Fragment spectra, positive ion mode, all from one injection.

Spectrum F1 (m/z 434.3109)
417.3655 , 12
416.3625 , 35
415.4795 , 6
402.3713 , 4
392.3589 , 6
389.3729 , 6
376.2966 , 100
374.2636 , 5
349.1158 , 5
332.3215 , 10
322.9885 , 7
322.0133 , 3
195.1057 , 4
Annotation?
Tentative composition C23H40N5O3+. A better scan would help confirm this. Confidence 0.72. Observed at 410 s.
Peak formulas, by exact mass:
376.2966: C22H38N3O2+

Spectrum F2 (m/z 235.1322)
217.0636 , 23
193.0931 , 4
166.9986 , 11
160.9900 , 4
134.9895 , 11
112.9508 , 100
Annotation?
The ion is C14H19O3+. A better scan would help confirm this. Much of the strong signal is not assigned to this ion. Observed at 413 s.

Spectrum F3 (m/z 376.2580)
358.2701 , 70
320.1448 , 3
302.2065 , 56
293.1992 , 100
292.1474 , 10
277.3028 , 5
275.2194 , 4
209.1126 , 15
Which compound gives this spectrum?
The ion is C21H34N3O3+. A better scan would help confirm this. Observed at 414 s.

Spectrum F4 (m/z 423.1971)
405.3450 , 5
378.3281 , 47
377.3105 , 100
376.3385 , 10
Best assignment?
Tentative composition C20H32NaO8+. Another ion of the same compound would help confirm this. Much of the strong signal is not assigned to this ion. Observed at 424 s.

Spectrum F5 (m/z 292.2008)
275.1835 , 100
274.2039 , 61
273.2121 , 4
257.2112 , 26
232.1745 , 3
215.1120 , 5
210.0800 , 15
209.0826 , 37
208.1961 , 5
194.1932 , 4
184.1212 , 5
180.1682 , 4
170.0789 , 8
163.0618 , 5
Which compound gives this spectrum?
Tentative composition C16H26N3O2+. A better scan would help confirm this. Much of the strong signal is not assigned to this ion. Observed at 428 s.

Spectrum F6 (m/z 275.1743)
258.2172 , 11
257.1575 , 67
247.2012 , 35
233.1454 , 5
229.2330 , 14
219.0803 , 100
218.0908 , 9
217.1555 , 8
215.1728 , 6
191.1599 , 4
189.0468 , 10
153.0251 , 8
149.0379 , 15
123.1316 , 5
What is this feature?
Tentative composition C16H23N2O2+. A better scan would help confirm this. Much of the strong signal is not assigned to this ion. Observed at 430 s.

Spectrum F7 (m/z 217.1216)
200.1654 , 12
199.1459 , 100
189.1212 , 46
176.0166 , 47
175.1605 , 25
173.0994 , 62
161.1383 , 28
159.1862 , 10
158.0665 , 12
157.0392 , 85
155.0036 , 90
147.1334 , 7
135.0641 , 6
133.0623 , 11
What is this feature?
Tentative composition C14H17O2+. A better scan would help confirm this. Much of the strong signal is not assigned to this ion. Observed at 441 s.

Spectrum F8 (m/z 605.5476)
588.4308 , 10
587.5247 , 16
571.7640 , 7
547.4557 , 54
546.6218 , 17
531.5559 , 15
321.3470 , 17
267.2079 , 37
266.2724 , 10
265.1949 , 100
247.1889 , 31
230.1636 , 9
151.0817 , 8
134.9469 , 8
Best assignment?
Tentative composition C39H73O4+. Observed at 446 s.

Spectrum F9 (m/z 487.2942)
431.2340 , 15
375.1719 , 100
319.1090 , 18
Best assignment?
Tentatively CC(C)(C)c1cc2c(c(C(C)(C)C)c1)OP(=O)(O)Oc1c(cc(C(C)(C)C)cc1C(C)(C)C)C2 (C29H43O4P, [M+H]+). Confidence 0.53. Observed at 464 s.
Peak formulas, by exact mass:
319.1090: C17H20O4P+
375.1719: C21H28O4P+
431.2340: C25H36O4P+
Candidates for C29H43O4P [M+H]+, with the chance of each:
CC(C)(C)c1cc2c(c(C(C)(C)C)c1)OP(=O)(O)Oc1c(cc(C(C)(C)C)cc1C(C)(C)C)C2: 0.53
CC(C)(C)c1ccc2c(C(C)(C)C)c1Cc1c(C(C)(C)C)ccc(c1C(C)(C)C)OP(=O)(O)O2: 0.04
COP1(=O)Oc2c(cc(C(C)(C)C)cc2C(C)(C)C)-c2cc(C(C)(C)C)cc(C(C)(C)C)c2O1: 0.04
CC(C)(C)c1cc2c(c(C(C)(C)C)c1)Cc1c(cc(C(C)(C)C)cc1C(C)(C)C)OP(=O)(O)O2: 0.04
none of these: 0.35

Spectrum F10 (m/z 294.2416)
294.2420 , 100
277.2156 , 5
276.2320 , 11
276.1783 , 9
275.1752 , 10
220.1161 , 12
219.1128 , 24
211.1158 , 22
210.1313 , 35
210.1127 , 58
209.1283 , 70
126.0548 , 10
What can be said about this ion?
Tentative composition C18H32NO2+. A better scan would help confirm this. Observed at 470 s.

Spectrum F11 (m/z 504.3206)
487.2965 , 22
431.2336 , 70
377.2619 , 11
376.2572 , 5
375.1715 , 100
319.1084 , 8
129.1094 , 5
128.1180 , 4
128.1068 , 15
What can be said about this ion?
Tentative composition C29H47NO4P+. Confidence 0.59. Observed at 474 s.
Peak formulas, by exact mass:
319.1084: C17H20O4P+
375.1715: C21H28O4P+
431.2336: C25H36O4P+
487.2965: C29H44O4P+
Candidates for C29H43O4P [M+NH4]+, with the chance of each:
CC(C)(C)c1cc2c(c(C(C)(C)C)c1)OP(=O)(O)Oc1c(cc(C(C)(C)C)cc1C(C)(C)C)C2: 0.47
none of these: 0.53

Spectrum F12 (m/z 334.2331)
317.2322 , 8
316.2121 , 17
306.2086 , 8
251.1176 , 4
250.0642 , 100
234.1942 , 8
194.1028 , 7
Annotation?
The ion is C18H33NNaO3+. Another ion of the same compound would help confirm this. Much of the strong signal is not assigned to this ion. Observed at 477 s.

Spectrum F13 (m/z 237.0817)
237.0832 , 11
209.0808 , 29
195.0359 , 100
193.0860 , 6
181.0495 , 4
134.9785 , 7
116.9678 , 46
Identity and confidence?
Likely calcium adduct ion: CaC8H21O3S+. Confidence 0.72. Observed at 477 s.

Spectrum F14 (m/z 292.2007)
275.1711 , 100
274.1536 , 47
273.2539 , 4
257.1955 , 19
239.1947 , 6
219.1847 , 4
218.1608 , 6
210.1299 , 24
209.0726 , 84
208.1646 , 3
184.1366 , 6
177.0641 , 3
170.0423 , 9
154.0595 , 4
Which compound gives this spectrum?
The ion is C16H26N3O2+. A better scan would help confirm this. Much of the strong signal is not assigned to this ion. Observed at 489 s.

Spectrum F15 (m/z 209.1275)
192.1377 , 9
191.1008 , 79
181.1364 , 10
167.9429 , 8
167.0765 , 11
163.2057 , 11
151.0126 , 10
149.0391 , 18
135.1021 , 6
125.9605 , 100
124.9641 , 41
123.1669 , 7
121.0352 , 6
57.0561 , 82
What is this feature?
Tentative composition C11H17N2O2+. Much of the strong signal is not assigned to this ion. Observed at 492 s.

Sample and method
Source: Homo sapiens
MS platform: LTQ Orbitrap Velos
This injection: treatment: icMERS-CoV infection; time: 7 hours; material: Calu-3 2B4 cells; method: lipidomics, positive mode
Data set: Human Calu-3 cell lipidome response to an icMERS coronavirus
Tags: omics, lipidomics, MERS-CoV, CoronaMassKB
